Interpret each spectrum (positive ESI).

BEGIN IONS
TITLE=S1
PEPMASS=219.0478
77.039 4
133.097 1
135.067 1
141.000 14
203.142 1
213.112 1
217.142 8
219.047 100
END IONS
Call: Composition C12H11O2S+; not identified further. Another ion of the same compound would help confirm this. It comes off at 1095 s.

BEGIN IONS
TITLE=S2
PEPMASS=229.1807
83.088 7
95.085 7 C7H11+
129.058 8
141.958 17
155.105 10
171.137 7
175.144 7
176.095 8
183.050 12
185.103 10
187.986 20
187.999 8
211.139 16
211.169 100 C13H23O2+
END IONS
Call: Ion formula probably C13H25O3+. This scan alone may not settle the call. Estimated probability 0.79. It comes off at 1096 s.

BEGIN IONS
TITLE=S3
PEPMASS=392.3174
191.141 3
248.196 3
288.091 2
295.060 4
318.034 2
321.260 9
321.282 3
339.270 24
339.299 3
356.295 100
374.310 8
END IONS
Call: Ranked ion formulas (unconfirmed): C24H42NO3+ (45% of fragment height). If right, neutral C24H41NO3, [M+H]+. If C24H42NO3+: assigned ions: 356.295 C24H38NO+, 339.270 C24H35O+, 321.260 C24H33+. It comes off at 1098 s.

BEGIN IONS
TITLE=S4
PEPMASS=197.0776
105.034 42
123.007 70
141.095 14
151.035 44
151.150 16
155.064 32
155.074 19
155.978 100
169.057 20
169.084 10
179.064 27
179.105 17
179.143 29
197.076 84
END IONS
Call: Ion formula probably C8H14NaO4+. The call may need more than this one scan. It comes off at 1099 s.

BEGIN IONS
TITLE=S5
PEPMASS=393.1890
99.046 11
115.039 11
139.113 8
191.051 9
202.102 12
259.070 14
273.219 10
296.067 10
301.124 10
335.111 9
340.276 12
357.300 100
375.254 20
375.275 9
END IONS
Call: Fragments with one fitting formula: 139.113 C9H15O+, 115.039 C5H7O3+. It comes off at 1099 s.

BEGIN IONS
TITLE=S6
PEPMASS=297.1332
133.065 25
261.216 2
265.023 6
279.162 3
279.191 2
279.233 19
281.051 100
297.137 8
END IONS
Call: Likely siloxane background ion. Estimated probability 0.95. It comes off at 1102 s.

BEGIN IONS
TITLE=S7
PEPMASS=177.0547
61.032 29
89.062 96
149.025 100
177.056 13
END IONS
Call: Ion formula probably C10H9O3+. Much of the strong signal is not assigned to this ion. It comes off at 1107 s.

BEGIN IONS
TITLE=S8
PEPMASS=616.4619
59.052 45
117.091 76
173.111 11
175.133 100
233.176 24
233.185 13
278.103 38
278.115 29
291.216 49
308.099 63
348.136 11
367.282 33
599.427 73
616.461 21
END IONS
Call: Ion formula probably C30H66NO11+. Another ion of the same compound would help confirm this. It comes off at 1108 s.

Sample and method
MS platform: TripleTOF 5600
Study design: Aspergillus sydowii was grown at optimal (1 M) and saturated (5.13 M) NaCl to study the metabolome under hypersaline stress. Culture supernatants were compared with their matching salt media controls without the fungus.
This injection: run type: medium control; material: culture medium; method: TripleTOF 5600+ positive, Phenyl-Hexyl nanoLC; treatment: 5.13 M NaCl
Study: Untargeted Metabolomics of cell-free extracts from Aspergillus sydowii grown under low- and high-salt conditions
